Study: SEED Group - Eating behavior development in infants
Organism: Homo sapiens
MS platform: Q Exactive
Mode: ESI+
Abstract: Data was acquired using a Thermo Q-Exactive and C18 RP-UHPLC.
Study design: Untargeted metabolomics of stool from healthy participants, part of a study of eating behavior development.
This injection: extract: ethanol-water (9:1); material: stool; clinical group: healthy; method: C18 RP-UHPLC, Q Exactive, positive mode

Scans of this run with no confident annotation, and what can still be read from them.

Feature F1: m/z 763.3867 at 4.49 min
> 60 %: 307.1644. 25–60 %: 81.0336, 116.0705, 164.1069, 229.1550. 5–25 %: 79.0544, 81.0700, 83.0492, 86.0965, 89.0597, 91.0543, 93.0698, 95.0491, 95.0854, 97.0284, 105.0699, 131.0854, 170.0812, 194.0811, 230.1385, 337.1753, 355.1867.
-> By mass alone: 170.0812 C8H12NO3+, 164.1069 C10H14NO+, 131.0854 C10H11+, 116.0705 C5H10NO2+, 105.0699 C8H9+, 97.0284 C5H5O2+, 95.0854 C7H11+, 95.0491 C6H7O+, 93.0698 C7H9+, 91.0543 C7H7+, 89.0597 C4H9O2+, 86.0965 C5H12N+, 83.0492 C5H7O+, 81.0700 C6H9+, 81.0336 C5H5O+, 79.0544 C6H7+.

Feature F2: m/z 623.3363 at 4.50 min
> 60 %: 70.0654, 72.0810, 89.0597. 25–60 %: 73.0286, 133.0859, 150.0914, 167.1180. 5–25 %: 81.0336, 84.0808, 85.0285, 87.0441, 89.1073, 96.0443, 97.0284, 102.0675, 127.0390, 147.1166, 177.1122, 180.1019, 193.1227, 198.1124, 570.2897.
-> Tentative formulas, best first: C28H51N2O13+ (score 0.28, explains 100%). By mass alone: 167.1180 C9H15N2O+, 150.0914 C9H12NO+, 147.1166 C11H15+, 127.0390 C6H7O3+, 97.0284 C5H5O2+, 89.1073 C4H13N2+, 89.0597 C4H9O2+, 87.0441 C4H7O2+, 85.0285 C4H5O2+, 84.0808 C5H10N+, 81.0336 C5H5O+, 73.0286 C3H5O2+, 72.0810 C4H10N+, 70.0654 C4H8N+.

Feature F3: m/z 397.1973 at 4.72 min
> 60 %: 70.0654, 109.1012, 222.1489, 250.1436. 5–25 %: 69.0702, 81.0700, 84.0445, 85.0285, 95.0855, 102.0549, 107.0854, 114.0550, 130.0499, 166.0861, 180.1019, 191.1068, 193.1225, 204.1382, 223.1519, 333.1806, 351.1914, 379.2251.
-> Tentative formulas, best first: C19H29N2O7+ (score 0.73, explains 94%). Top candidate: [M+H]+ of C19H28N2O7. Under C19H29N2O7+: main product ions: 351.1914 C18H27N2O5+, 333.1806 C18H25N2O4+, 250.1436 C14H20NO3+, 222.1489 C13H20NO2+, 204.1382 C13H18NO+, 193.1225 C12H17O2+, 191.1068 C12H15O2+, 180.1019 C10H14NO2+, 166.0861 C9H12NO2+, 130.0499 C5H8NO3+, 114.0550 C5H8NO2+, 109.1012 C8H13+, 107.0854 C8H11+, 102.0549 C4H8NO2+, 95.0855 C7H11+, 85.0285 C4H5O2+, 84.0445 C4H6NO+, 81.0700 C6H9+, 70.0654 C4H8N+, 69.0702 C5H9+. Neutral losses: CH2O2 to 351.1914, CH2O2 + H2O to 333.1806.

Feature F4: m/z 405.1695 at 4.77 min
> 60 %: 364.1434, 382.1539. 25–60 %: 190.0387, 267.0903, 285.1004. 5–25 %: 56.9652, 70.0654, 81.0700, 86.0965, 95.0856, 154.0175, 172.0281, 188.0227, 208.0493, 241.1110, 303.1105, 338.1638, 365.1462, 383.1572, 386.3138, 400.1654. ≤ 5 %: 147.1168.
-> By mass alone: 95.0856 C7H11+, 86.0965 C5H12N+, 81.0700 C6H9+, 70.0654 C4H8N+.

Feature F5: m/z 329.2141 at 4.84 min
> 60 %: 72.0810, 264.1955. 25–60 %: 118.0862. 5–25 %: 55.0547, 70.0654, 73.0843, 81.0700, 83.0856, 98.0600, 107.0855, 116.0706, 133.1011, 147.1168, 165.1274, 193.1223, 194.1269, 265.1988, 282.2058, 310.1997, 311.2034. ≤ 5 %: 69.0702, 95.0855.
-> By mass alone: 165.1274 C11H17O+, 118.0862 C5H12NO2+, 116.0706 C5H10NO2+, 107.0855 C8H11+, 98.0600 C5H8NO+, 83.0856 C6H11+, 81.0700 C6H9+, 72.0810 C4H10N+, 70.0654 C4H8N+, 55.0547 C4H7+.

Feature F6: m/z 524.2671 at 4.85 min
> 60 %: 118.0861 [C5H12NO2+]. 25–60 %: 72.0810 [C4H10N+], 84.0809 [C5H10N+], 86.0965 [C5H12N+], 147.1168 [C11H15+], 253.1949 [C19H25+]. 5–25 %: 81.0700 [C6H9+], 85.0285 [C4H5O2+], 95.0854 [C7H11+], 107.0854 [C8H11+], 109.1011 [C8H13+], 121.1012 [C9H13+], 133.1011, 157.1010 [C12H13+], 164.1064 [C10H14NO+], 165.0912 [C10H13O2+], 181.1337, 193.1221 [C12H17O2+], 265.1755, 351.1623 [C19H27O4S+], 371.2586 [C24H35O3+], 372.2613.
-> Ion formula probably C27H42NO7S+. This scan alone may not settle the call.

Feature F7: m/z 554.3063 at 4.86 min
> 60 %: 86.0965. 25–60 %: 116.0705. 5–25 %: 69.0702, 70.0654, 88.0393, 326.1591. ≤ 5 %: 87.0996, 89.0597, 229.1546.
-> Tentative formulas, best first: C27H44N3O9+ (score 0.13, explains 92%). By mass alone: 116.0705 C5H10NO2+, 88.0393 C3H6NO2+, 86.0965 C5H12N+, 70.0654 C4H8N+, 69.0702 C5H9+.

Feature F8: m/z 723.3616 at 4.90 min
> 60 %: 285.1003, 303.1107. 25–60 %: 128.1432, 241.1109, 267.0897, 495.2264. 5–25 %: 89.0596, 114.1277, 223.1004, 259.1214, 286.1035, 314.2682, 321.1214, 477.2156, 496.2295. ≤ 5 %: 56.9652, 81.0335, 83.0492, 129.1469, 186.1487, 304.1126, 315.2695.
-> By mass alone: 128.1432 C8H18N+, 114.1277 C7H16N+, 89.0596 C4H9O2+.
